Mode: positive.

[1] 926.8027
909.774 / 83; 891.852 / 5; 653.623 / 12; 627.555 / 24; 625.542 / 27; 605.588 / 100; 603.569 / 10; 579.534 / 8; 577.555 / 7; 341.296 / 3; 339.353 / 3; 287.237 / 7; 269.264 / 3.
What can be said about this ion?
Tentative composition C55H108NO9+. Estimated probability 0.55. It comes off at 4264 s.
Peak assignments: 909.774: C55H105O9+ (NH3 lost); 627.555: C38H75O6+; 625.542: C38H73O6+; 605.588: C40H77O3+; 603.569: C40H75O3+; 579.534: C37H71O4+; 577.555: C38H73O3+; 287.237: C20H31O+

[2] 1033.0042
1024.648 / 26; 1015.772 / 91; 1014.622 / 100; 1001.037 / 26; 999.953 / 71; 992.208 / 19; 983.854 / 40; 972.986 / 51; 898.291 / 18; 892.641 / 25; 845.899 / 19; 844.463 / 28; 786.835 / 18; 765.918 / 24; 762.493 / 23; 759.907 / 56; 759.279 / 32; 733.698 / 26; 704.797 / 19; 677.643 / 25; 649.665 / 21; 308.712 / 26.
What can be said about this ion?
Mass differences fit C2H4O2 to 972.986. No formula scored well. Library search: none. It comes off at 4540 s.

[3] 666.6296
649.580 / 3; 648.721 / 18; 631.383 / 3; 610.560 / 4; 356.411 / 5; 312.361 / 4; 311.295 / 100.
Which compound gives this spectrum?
Tentative formulas, best first: C42H85NO2P+, score 0.08. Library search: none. It comes off at 3888 s.

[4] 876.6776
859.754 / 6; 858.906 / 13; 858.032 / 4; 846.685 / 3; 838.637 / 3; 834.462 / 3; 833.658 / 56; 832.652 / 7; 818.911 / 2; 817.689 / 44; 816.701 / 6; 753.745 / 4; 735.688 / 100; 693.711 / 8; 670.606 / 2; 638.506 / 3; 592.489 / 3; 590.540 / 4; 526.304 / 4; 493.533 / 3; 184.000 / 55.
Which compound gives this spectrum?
Tentative composition C50H96NNaO7P+. This ion alone may not settle the call. It comes off at 3871 s.

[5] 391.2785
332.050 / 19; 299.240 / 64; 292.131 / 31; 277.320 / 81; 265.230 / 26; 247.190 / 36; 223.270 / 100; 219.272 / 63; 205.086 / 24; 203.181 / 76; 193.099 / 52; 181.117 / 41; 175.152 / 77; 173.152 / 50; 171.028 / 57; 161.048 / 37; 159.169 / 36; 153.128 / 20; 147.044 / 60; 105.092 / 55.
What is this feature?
Low-mass fragments fit 153.128 C10H17O+, 105.092 C5H13O2+. No formula scored well. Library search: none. It comes off at 3732 s.

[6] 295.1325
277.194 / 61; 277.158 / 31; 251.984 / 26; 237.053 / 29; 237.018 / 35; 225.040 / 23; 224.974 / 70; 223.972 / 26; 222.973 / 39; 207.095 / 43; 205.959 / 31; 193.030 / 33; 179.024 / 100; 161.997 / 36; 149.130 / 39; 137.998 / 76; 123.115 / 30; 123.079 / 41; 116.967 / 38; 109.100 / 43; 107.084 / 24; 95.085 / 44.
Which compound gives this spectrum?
Low-mass fragments fit 95.085 C7H11+. No formula scored well. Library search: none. It comes off at 5045 s.

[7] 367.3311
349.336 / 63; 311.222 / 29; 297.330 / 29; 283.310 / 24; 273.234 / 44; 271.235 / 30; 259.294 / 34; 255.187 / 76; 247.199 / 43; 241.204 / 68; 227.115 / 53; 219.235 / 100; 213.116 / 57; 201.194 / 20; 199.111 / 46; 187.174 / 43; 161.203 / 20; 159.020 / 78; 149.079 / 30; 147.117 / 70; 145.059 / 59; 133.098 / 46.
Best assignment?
Low-mass fragments fit 147.117 C11H15+. No formula scored well. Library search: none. It comes off at 4124 s.

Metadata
Sample origin: Homo sapiens
Mass spectrometer: LTQ Orbitrap Velos
Material: cultured lung cells, lipid extract
Method: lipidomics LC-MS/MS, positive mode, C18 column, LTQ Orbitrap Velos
Strain: Calu-3
Time: 48 h
Extract: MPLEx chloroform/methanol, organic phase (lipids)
Treatment: pandemic H1N1 influenza virus (Cal04)
Dataset: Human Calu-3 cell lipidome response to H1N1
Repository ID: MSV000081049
